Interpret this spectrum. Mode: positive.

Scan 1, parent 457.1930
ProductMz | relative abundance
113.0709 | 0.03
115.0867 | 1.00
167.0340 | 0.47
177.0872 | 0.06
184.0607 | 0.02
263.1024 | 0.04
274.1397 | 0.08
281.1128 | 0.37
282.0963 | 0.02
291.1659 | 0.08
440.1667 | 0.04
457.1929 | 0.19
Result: Tentative composition C20H33N4O4S2+. This ion alone may not settle the call. Retention time: 113 s.
Peaks: m/z 457.1929 C20H33N4O4S2+ (precursor); m/z 281.1128 C14H21N2S2+; m/z 274.1397 C12H24N3S2+; m/z 177.0872 C6H13N2O4+; m/z 167.0340 C8H7O4+; m/z 115.0867 C5H11N2O+

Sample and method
Source: Amycolatopsis
MS platform: Q-Exactive
Study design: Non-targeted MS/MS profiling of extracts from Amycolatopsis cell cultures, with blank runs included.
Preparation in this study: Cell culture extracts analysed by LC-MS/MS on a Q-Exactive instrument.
Method: Q-Exactive LC-MS/MS
Material: cell culture extract
Data set: Amycolatopsis Extracts
Accession: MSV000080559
